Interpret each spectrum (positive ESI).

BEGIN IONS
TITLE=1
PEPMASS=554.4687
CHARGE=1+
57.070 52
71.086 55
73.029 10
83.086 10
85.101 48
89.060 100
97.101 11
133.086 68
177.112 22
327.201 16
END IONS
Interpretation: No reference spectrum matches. Formula: undetermined. By mass alone: 97.101 C7H13+, 89.060 C4H9O2+, 85.101 C6H13+, 83.086 C6H11+, 73.029 C3H5O2+, 71.086 C5H11+, 57.070 C4H9+. Eluted at 298 s.

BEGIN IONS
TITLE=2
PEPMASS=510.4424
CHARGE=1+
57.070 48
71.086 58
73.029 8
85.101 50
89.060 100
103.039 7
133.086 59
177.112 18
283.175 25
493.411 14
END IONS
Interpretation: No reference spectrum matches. Formula: undetermined. By mass alone: 103.039 C4H7O3+, 89.060 C4H9O2+, 85.101 C6H13+, 73.029 C3H5O2+, 71.086 C5H11+, 57.070 C4H9+. Eluted at 298 s.

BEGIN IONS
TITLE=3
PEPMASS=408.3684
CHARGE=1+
57.070 37 C4H9+
71.086 40 C5H11+
85.101 26 C6H13+
89.060 100
133.086 45
151.097 7 C6H15O4+
177.112 10
195.123 52 C8H19O5+
391.342 27 C22H47O5+ (loss of NH3)
392.345 8
END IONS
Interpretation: Tentatively 2-[2-[2-(2-tetradecoxyethoxy)ethoxy]ethoxy]ethanol, CCCCCCCCCCCCCCOCCOCCOCCOCCO or a related isomer (C22H46O5, [M+NH4]+). Class: Organooxygen compounds. Eluted at 298 s.
Ranked candidates for C22H46O5 [M+NH4]+: 2-[2-[2-(2-tetradecoxyethoxy)ethoxy]ethoxy]ethanol, CCCCCCCCCCCCCCOCCOCCOCCOCCO: 69%; none of these: 31%

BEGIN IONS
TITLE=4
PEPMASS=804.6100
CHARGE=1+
57.070 26 C4H9+
71.086 26 C5H11+
73.065 10 C4H9O+
85.101 17 C6H13+
87.044 13 C4H7O2+
89.060 100 C4H9O2+
97.101 6 C7H13+
117.091 9 C6H13O2+
133.086 46 C6H13O3+
177.112 14 C8H17O4+
END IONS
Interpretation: Tentatively CCCCCCCCCCCCCCOCCOCCOCCOCCOCCOCCOCCOCCOCCOCCOCCOCCOCCO or a related isomer (C40H82O14, [M+NH4]+). Class: Organooxygen compounds. Eluted at 299 s.
Ranked candidates for C40H82O14 [M+NH4]+: CCCCCCCCCCCCCCOCCOCCOCCOCCOCCOCCOCCOCCOCCOCCOCCOCCOCCO: 52%; none of these: 48%

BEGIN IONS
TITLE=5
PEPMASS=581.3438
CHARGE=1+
57.070 39 C4H9+
71.086 32 C5H11+
95.086 31 C7H11+
97.101 64 C7H13+
125.096 77
153.091 32 C9H13O2+
189.112 56 C9H17O4+
227.128 62 C12H19O4+
483.368 100 C28H51O6+ (loss of H3PO4)
484.371 38
END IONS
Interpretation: Probably PA 25:1;O2, C28H53O10P, as [M+H]+. Eluted at 299 s.

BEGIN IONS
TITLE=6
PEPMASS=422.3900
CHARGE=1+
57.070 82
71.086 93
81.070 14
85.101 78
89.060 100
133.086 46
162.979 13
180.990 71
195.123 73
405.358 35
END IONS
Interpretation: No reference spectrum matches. Formula: undetermined. By mass alone: 89.060 C4H9O2+, 85.101 C6H13+, 81.070 C6H9+, 71.086 C5H11+, 57.070 C4H9+. Eluted at 299 s.

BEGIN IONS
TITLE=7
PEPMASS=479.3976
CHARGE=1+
57.070 46 C4H9+
69.070 9 C5H9+
71.086 51 C5H11+
81.070 10 C6H9+
85.101 34 C6H13+
87.044 50 C4H7O2+
89.060 100
95.085 13 C7H11+
133.086 45
177.112 14
END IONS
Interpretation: Tentatively 3,6,9,12,15,18-Hexaoxadotriacontan-1-ol, CCCCCCCCCCCCCCOCCOCCOCCOCCOCCOCCO or a related isomer (C26H54O7, [M+H]+). Class: Organooxygen compounds. A better scan would help confirm this. Eluted at 299 s.
Ranked candidates for C26H54O7 [M+H]+: 3,6,9,12,15,18-Hexaoxadotriacontan-1-ol, CCCCCCCCCCCCCCOCCOCCOCCOCCOCCOCCO: 56%; none of these: 44%

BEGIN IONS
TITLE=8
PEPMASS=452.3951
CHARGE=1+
57.070 31 C4H9+
71.086 36 C5H11+
85.101 23 C6H13+
89.060 100
133.086 63
151.097 5 C6H15O4+
177.112 10
239.149 35 C10H23O6+
435.368 16 C24H51O6+ (loss of NH3)
436.371 5
END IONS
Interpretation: Tentatively CCCCCCCCCCCCCCOCCOCCOCCOCCOCCO or a related isomer (C24H50O6, [M+NH4]+). Class: Organooxygen compounds. Eluted at 299 s.
Ranked candidates for C24H50O6 [M+NH4]+: CCCCCCCCCCCCCCOCCOCCOCCOCCOCCO: 55%; none of these: 45%

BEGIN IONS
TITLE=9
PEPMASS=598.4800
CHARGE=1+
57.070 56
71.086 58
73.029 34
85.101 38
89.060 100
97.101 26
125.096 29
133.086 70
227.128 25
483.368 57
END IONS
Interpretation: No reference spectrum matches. Formula: undetermined. By mass alone: 97.101 C7H13+, 89.060 C4H9O2+, 85.101 C6H13+, 73.029 C3H5O2+, 71.086 C5H11+, 57.070 C4H9+. Eluted at 300 s.

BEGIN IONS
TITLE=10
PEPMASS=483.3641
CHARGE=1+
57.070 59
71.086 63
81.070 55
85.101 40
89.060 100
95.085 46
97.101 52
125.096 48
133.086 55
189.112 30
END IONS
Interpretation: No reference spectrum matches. Tentative formulas, best first: C28H51O6+ 0.31. By mass alone: 97.101 C7H13+, 95.085 C7H11+, 89.060 C4H9O2+, 85.101 C6H13+, 81.070 C6H9+, 71.086 C5H11+, 57.070 C4H9+. Eluted at 300 s.

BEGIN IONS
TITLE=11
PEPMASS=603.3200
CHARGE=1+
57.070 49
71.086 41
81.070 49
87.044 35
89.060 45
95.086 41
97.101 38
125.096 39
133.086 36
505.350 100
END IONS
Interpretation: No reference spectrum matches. Tentative formulas, best first: C30H51O10S+ 0.15. By mass alone: 97.101 C7H13+, 95.086 C7H11+, 89.060 C4H9O2+, 87.044 C4H7O2+, 81.070 C6H9+, 71.086 C5H11+, 57.070 C4H9+. Eluted at 300 s.

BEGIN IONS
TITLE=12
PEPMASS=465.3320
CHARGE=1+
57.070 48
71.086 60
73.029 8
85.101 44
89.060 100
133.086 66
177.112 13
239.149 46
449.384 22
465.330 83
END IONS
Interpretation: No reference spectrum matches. Formula: undetermined. By mass alone: 89.060 C4H9O2+, 85.101 C6H13+, 73.029 C3H5O2+, 71.086 C5H11+, 57.070 C4H9+. Eluted at 300 s.

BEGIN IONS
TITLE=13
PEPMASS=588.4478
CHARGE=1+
57.070 36 C4H9+
71.086 29 C5H11+
85.101 22 C6H13+
89.060 100
121.065 35 C8H9O+
133.086 61
165.091 23 C10H13O2+
177.112 17
289.252 16 C20H33O+
333.278 17
END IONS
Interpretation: Tentatively CCCCCCCCCCCCc1ccc(OCCOCCOCCOCCOCCOCCOCCO)cc1 or a related isomer (C32H58O8, [M+NH4]+). Eluted at 301 s.
Ranked candidates for C32H58O8 [M+NH4]+: CCCCCCCCCCCCc1ccc(OCCOCCOCCOCCOCCOCCOCCO)cc1: 9%; CCCCCCCCCCC(C)c1ccc(OCCOCCOCCOCCOCCOCCOCCO)cc1 (in silico): 3%; none of these: 88%

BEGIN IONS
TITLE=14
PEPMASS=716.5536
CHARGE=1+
57.070 25 C4H9+
71.086 28 C5H11+
73.065 10 C4H9O+
85.101 17 C6H13+
87.044 9 C4H7O2+
89.060 100 C4H9O2+
97.101 6 C7H13+
117.091 9 C6H13O2+
133.086 49 C6H13O3+
177.112 14 C8H17O4+
END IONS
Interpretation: Tentatively CCCCCCCCCCCCCCOCCOCCOCCOCCOCCOCCOCCOCCOCCOCCOCCO or a related isomer (C36H74O12, [M+NH4]+). Class: Organooxygen compounds. Eluted at 302 s.
Ranked candidates for C36H74O12 [M+NH4]+: CCCCCCCCCCCCCCOCCOCCOCCOCCOCCOCCOCCOCCOCCOCCOCCO: 56%; none of these: 44%

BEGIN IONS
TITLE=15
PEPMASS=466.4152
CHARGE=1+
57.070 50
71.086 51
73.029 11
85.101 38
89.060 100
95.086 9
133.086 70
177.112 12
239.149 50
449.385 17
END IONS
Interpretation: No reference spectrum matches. Formula: undetermined. By mass alone: 95.086 C7H11+, 89.060 C4H9O2+, 85.101 C6H13+, 73.029 C3H5O2+, 71.086 C5H11+, 57.070 C4H9+. Eluted at 302 s.

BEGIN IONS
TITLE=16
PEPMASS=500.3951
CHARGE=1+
57.070 50 C4H9+
71.086 42 C5H11+
85.101 33 C6H13+
89.060 100
121.065 80 C8H9O+
133.086 69
165.091 59 C10H13O2+
209.117 24 C12H17O3+
315.180 97 C16H27O6+
316.183 18
END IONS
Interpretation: Tentatively CCCCCCCCCCCCc1ccc(OCCOCCOCCOCCOCCO)cc1 or a related isomer (C28H50O6, [M+NH4]+). Class: Benzene and substituted derivatives. Eluted at 302 s.
Ranked candidates for C28H50O6 [M+NH4]+: CCCCCCCCCCCCc1ccc(OCCOCCOCCOCCOCCO)cc1: 17%; CCCCCCCCCC(C)(C)c1ccc(OCCOCCOCCOCCOCCO)cc1 (in silico): 5%; none of these: 78%

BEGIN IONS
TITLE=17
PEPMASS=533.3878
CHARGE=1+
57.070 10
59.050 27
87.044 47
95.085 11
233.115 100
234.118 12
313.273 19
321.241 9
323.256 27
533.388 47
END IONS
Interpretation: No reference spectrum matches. Formula: undetermined. By mass alone: 95.085 C7H11+, 87.044 C4H7O2+, 59.050 C3H7O+, 57.070 C4H9+. Eluted at 302 s.

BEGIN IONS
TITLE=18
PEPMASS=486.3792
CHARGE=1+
57.070 54 C4H9+
59.061 100
69.070 70 C5H9+
81.070 59 C6H9+
83.086 64 C6H11+
95.086 69 C7H11+
97.101 70 C7H13+
109.101 58 C8H13+
327.289 97 C20H39O3+
451.342 60 C27H47O5+ (loss of H2O + NH3)
END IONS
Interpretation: Tentative composition C27H52NO6+. Eluted at 302 s.

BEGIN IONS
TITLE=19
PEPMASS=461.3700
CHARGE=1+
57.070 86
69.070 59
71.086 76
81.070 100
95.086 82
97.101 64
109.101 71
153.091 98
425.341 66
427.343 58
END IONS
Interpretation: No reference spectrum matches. Formula: undetermined. By mass alone: 109.101 C8H13+, 97.101 C7H13+, 95.086 C7H11+, 81.070 C6H9+, 71.086 C5H11+, 69.070 C5H9+, 57.070 C4H9+. Eluted at 303 s.

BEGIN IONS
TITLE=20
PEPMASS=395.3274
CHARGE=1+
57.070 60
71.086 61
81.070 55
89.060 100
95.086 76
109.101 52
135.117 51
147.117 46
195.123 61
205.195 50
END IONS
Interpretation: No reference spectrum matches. Formula: undetermined. By mass alone: 147.117 C11H15+, 135.117 C10H15+, 109.101 C8H13+, 95.086 C7H11+, 89.060 C4H9O2+, 81.070 C6H9+, 71.086 C5H11+, 57.070 C4H9+. Eluted at 304 s.

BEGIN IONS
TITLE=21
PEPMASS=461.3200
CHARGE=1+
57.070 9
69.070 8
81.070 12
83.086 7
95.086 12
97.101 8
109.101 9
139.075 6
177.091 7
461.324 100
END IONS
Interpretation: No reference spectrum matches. Formula: undetermined. By mass alone: 109.101 C8H13+, 97.101 C7H13+, 95.086 C7H11+, 83.086 C6H11+, 81.070 C6H9+, 69.070 C5H9+, 57.070 C4H9+. Eluted at 304 s.

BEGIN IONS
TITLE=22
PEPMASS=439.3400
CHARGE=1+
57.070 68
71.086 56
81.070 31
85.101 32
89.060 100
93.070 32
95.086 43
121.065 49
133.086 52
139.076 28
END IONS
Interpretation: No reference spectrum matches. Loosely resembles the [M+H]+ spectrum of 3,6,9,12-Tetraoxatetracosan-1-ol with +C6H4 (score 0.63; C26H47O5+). Formula: undetermined. By mass alone: 95.086 C7H11+, 93.070 C7H9+, 89.060 C4H9O2+, 85.101 C6H13+, 81.070 C6H9+, 71.086 C5H11+, 57.070 C4H9+. Eluted at 304 s.

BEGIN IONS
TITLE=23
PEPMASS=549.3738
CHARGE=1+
57.070 19 C4H9+
59.050 14 C3H7O+
71.086 14 C5H11+
89.060 19
95.086 11 C7H11+
115.075 9 C6H11O2+
119.086 68 C9H11+
133.086 13
201.112 21 C10H17O4+
549.377 100 C30H54NaO7+ precursor
END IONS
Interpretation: C30H54NaO7+; most likely C30H54O7 as [M+Na]+. No structure assigned. Another ion of the same compound would help confirm this. Eluted at 304 s.

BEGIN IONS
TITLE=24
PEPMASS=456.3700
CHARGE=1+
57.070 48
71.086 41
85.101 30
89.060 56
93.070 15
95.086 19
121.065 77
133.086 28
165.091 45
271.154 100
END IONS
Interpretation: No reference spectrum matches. Formula: undetermined. By mass alone: 95.086 C7H11+, 93.070 C7H9+, 89.060 C4H9O2+, 85.101 C6H13+, 71.086 C5H11+, 57.070 C4H9+. Eluted at 305 s.

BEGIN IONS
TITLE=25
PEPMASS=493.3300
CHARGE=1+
57.070 18 C4H9+
71.013 17 C3H3O2+
71.086 8 C5H11+
81.070 9 C6H9+
87.044 9 C4H7O2+
89.023 100 C3H5O3+
89.060 9
95.086 10 C7H11+
145.086 43 C7H13O3+
317.158 8
END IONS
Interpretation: Tentative composition C30H46NaO4+. A better scan would help confirm this. Eluted at 305 s.
Ranked candidates for C30H46O4 [M+Na]+: enoxolone, CC1(C(=O)O)CCC2(C)CCC3(C)C(=CC(=O)C4C5(C)CCC(O)C(C)(C)C5CCC43C)C2C1: 15%; none of these: 85%

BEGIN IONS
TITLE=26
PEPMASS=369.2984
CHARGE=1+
69.070 8 C5H9+
71.086 7 C5H11+
81.070 11 C6H9+
83.086 8 C6H11+
85.076 8
86.060 25
95.049 33 C6H7O+
95.086 13 C7H11+
103.087 14
369.298 100 C22H41O4+ precursor
END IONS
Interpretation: Tentative composition C22H41O4+. A better scan would help confirm this. Eluted at 306 s.

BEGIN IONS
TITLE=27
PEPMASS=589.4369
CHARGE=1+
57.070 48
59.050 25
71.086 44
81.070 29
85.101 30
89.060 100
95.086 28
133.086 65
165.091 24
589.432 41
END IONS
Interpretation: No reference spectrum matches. Formula: undetermined. By mass alone: 95.086 C7H11+, 89.060 C4H9O2+, 85.101 C6H13+, 81.070 C6H9+, 71.086 C5H11+, 59.050 C3H7O+, 57.070 C4H9+. Eluted at 306 s.

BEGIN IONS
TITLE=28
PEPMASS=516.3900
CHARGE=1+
95.086 37 C7H11+
97.101 43 C7H13+
125.096 50
165.091 37 C10H13O2+
183.102 100 C10H15O3+
189.112 38 C9H17O4+
227.128 99 C12H19O4+
245.138 62 C12H21O5+
311.258 37 C19H35O3+
481.353 56 C28H49O6+ (loss of H2O + NH3)
END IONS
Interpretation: Tentative composition C28H54NO7+. Eluted at 306 s.

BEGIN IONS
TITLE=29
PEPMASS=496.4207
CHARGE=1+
57.070 25 C4H9+
71.086 27 C5H11+
73.065 5 C4H9O+
85.101 18 C6H13+
89.060 100
133.086 46
177.112 13
283.175 11 C12H27O7+
285.279 4
479.394 10 C26H55O7+ (loss of NH3)
END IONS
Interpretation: Tentatively 3,6,9,12,15,18-Hexaoxadotriacontan-1-ol, CCCCCCCCCCCCCCOCCOCCOCCOCCOCCOCCO or a related isomer (C26H54O7, [M+NH4]+). Class: Organooxygen compounds. Eluted at 307 s.
Ranked candidates for C26H54O7 [M+NH4]+: 3,6,9,12,15,18-Hexaoxadotriacontan-1-ol, CCCCCCCCCCCCCCOCCOCCOCCOCCOCCOCCO: 58%; none of these: 42%

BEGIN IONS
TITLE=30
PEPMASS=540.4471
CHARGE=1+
57.070 26 C4H9+
59.050 15 C3H7O+
71.086 29 C5H11+
73.065 8 C4H9O+
85.101 18 C6H13+
89.060 100
101.060 40 C5H9O2+
117.091 9 C6H13O2+
133.086 55
177.112 16
END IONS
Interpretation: C28H62NO8+; most likely C28H58O8 as [M+NH4]+. No structure assigned. Class: Organooxygen compounds. Eluted at 307 s.
Ranked candidates for C28H58O8 [M+NH4]+: CCCCCCCCCCCCCCOCCOCCOCCOCCOCCOCCOCCO: 50%; none of these: 50%

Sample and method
Sample origin: Homo sapiens
Acquired on: Q Exactive
Time: day 7
Method: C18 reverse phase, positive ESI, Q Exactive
Material: arm skin swab
Extract: ethanol-water (9:1)
